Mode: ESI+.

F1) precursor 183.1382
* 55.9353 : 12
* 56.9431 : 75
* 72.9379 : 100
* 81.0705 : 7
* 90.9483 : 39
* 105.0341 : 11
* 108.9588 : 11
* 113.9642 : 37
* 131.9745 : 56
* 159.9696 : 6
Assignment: Tentative composition C11H19O2+. This spectrum alone may not be enough to confirm it. Much of the strong signal is not assigned to this ion. It comes off at 7.0 min.

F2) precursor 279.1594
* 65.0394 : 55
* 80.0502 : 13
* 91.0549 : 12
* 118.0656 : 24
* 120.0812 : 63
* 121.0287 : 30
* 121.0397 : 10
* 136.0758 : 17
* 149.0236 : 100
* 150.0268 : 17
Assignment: Small ions: 120.0812 C8H10N+, 118.0656 C8H8N+, 91.0549 C7H7+. Possible markers: 120.0812 (phenylalanine immonium). It comes off at 7.0 min.

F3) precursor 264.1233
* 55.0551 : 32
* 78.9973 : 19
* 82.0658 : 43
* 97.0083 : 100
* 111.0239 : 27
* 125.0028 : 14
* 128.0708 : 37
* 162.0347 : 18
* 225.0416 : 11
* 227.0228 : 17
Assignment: Small ions: 128.0708 C6H10NO2+. It comes off at 7.0 min.

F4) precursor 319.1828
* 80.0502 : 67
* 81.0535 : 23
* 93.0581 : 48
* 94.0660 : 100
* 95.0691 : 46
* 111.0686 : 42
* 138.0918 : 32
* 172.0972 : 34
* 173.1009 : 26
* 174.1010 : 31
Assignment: Small ions: 138.0918 C8H12NO+. It comes off at 7.1 min.

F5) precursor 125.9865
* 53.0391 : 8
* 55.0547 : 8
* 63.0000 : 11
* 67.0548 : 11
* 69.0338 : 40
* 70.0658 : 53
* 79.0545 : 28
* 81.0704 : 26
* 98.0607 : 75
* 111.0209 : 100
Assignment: Unassigned. It comes off at 7.1 min.

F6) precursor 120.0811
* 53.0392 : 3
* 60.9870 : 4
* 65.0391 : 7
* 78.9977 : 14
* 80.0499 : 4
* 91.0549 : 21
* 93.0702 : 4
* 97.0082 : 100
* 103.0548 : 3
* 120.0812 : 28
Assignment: Tentative composition C8H10N+. Much of the strong signal is not assigned to this ion. It comes off at 7.1 min.

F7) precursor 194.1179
* 58.0656 : 23 = C3H8N+
* 79.0545 : 18 = C6H7+
* 91.0545 : 19 = C7H7+
* 93.0700 : 16 = C7H9+
* 95.0493 : 20 = C6H7O+ (loss of C5H9NO)
* 107.0497 : 80 = C7H7O+ (loss of C4H9NO)
* 109.9592 : 100
* 135.0443 : 78 = C8H7O2+ (loss of C3H9N)
* 163.0395 : 33
* 194.1179 : 19 = C11H16NO2+ precursor
Assignment: Ion C11H16NO2+, likely [M+H]+ of C11H15NO2; structure open. (p = 0.80). It comes off at 7.1 min.

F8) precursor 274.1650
* 56.9657 : 21
* 70.0659 : 100 = C4H8N+
* 70.9813 : 11
* 88.9917 : 7
* 107.0018 : 4
* 130.0867 : 17 = C6H12NO2+
* 156.9481 : 6
* 174.9591 : 5
* 186.9589 : 5
* 204.9694 : 18
Assignment: Tentative composition C13H24NO5+. (p = 0.65). It comes off at 7.1 min.

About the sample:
MS platform: Thermo-Fisher Q-Orbitrap MS/MS
Preparation in this study: UHPLC-Q-Exactive Orbitrap MS/MS of Chinese medicine extracts.
Title: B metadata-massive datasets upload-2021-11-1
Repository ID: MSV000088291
